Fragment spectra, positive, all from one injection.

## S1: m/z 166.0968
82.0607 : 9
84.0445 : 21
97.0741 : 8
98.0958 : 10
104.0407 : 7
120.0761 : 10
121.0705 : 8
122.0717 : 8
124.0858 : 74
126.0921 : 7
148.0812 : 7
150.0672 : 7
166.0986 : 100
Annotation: C8H12N3O+; most likely C8H11N3O as [M+H]+. No structure assigned. A better scan would help confirm this. Eluted at 12.0 min.
Peaks: m/z 84.0445 C4H6NO+ loss of C4H6N2 | m/z 97.0741 C5H9N2+ loss of C3H3NO | m/z 98.0958 C6H12N+ loss of C2N2O | m/z 122.0717 C6H8N3+ loss of C2H4O | m/z 124.0858 C6H10N3+ loss of C2H2O | m/z 150.0672 C7H8N3O+ loss of CH4 | m/z 166.0986 precursor
Possible structures for C8H11N3O [M+H]+ (probability): N-(2,5-dimethylpyrimidin-4-yl)acetamide, CC(=O)Nc1nc(C)ncc1C (in silico) 0.07 | CC(=O)Nc1cnc(C)nc1C (in silico) 0.03 | CC(=O)Nc1nc(C)cnc1C (in silico) 0.03 | something else 0.87

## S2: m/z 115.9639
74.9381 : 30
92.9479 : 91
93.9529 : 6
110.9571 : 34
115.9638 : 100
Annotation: Likely inorganic or metal-containing ion. Eluted at 12.0 min.

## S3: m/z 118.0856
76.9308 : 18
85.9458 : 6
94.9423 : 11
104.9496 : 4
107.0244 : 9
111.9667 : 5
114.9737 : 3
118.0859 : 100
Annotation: Tentative composition C5H12NO2+. A better scan would help confirm this. Eluted at 12.3 min.

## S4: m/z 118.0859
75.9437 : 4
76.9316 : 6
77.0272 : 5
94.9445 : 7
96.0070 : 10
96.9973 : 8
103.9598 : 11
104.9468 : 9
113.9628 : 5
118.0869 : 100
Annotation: Tentative composition C5H12NO2+. Eluted at 12.3 min.

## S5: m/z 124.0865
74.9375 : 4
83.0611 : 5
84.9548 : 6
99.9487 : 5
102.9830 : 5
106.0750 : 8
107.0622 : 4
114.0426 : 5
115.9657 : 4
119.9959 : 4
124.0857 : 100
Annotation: The ion is C6H10N3+. A better scan would help confirm this. Eluted at 12.4 min.

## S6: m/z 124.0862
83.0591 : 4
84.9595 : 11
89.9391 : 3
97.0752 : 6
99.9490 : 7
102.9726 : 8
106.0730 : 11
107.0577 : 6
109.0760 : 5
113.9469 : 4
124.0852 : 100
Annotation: Tentative composition C6H10N3+. A better scan would help confirm this. Eluted at 12.5 min.

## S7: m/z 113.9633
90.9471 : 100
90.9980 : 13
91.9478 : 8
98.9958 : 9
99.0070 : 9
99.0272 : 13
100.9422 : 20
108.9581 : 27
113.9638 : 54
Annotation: Likely inorganic or metal-containing ion. Eluted at 12.5 min.

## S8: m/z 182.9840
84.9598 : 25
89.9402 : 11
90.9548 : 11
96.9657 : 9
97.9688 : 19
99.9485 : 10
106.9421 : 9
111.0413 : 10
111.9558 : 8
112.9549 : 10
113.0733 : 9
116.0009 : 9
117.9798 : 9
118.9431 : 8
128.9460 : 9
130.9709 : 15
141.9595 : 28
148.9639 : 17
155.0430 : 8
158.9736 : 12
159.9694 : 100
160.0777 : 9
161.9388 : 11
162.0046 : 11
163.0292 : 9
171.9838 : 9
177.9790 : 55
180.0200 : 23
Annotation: Likely inorganic or metal-containing ion. A better scan would help confirm this. Eluted at 12.5 min.

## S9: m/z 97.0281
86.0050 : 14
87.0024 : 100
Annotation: Tentative composition C5H5O2+. A better scan would help confirm this. Much of the strong signal is not assigned to this ion. Eluted at 12.6 min.

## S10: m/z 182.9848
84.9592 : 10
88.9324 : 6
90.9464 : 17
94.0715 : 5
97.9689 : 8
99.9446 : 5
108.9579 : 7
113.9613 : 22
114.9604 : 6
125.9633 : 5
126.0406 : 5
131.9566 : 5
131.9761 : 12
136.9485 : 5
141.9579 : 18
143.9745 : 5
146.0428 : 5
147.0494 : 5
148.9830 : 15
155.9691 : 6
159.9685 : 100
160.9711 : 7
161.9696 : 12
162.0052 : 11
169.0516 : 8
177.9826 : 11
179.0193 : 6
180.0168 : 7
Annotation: Likely inorganic or metal-containing ion. A better scan would help confirm this. Eluted at 12.6 min.

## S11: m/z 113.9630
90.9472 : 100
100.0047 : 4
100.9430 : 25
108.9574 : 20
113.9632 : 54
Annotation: Probably not a sample metabolite as such: iron adduct ion, FeC2H4NO+. A better scan would help confirm this. Eluted at 12.6 min.

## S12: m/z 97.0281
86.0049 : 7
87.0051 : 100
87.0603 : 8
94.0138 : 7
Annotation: Tentative composition C5H5O2+. A better scan would help confirm this. Much of the strong signal is not assigned to this ion. Eluted at 12.6 min.

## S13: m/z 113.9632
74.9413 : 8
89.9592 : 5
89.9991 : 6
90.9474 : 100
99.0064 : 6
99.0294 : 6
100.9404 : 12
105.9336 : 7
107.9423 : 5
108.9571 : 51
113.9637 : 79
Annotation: Likely inorganic or metal-containing ion. Eluted at 12.6 min.

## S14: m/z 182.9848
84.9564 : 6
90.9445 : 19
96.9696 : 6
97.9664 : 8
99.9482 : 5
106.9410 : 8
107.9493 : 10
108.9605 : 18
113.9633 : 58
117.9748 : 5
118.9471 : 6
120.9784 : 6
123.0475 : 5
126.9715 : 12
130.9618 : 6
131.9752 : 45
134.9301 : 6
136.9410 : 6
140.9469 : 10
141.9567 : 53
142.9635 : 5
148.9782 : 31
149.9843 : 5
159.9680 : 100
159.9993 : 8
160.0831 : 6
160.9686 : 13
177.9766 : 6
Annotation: Likely inorganic or metal-containing ion. Eluted at 12.6 min.

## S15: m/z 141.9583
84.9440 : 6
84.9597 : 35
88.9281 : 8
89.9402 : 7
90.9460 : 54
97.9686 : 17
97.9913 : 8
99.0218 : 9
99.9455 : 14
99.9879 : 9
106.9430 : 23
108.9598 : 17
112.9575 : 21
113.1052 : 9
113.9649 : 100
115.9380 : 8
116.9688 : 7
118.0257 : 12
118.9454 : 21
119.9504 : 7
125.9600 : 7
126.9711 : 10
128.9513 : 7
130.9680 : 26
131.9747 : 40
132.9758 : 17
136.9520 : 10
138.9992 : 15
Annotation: Likely inorganic or metal-containing ion. Eluted at 12.6 min.

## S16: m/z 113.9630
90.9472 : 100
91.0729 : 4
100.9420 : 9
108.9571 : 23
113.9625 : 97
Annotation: Probably not a sample metabolite as such: iron adduct ion, FeC2H4NO+. A better scan would help confirm this. Eluted at 12.6 min.

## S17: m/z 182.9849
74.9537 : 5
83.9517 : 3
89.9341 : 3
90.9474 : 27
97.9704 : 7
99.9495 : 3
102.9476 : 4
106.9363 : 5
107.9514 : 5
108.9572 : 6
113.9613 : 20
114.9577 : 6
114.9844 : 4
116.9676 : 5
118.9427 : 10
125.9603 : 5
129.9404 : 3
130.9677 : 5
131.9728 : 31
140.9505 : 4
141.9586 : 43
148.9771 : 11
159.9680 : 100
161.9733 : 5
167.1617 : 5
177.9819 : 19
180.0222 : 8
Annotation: Likely inorganic or metal-containing ion. Eluted at 12.6 min.

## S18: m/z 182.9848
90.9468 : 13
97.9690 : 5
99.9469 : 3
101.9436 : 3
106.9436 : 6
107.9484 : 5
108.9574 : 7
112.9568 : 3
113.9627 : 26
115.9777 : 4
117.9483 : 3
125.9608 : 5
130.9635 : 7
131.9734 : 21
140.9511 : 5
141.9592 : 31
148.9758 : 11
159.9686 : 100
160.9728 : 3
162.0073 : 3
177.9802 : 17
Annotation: Likely inorganic or metal-containing ion. Eluted at 12.6 min.

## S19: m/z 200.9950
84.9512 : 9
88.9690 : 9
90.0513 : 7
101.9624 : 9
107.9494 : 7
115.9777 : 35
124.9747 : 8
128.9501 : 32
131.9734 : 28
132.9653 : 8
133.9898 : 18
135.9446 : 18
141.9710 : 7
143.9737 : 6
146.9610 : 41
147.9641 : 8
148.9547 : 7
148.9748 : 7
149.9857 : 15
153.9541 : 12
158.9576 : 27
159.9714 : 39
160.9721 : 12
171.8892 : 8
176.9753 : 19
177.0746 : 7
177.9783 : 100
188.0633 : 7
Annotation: Likely inorganic or metal-containing ion. Eluted at 12.7 min.

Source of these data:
Source given for the study: Escherichia coli
Mass spectrometer: maXis 4G
Sample: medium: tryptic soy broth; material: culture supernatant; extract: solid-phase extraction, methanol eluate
Dataset: AMG Bloom Attack
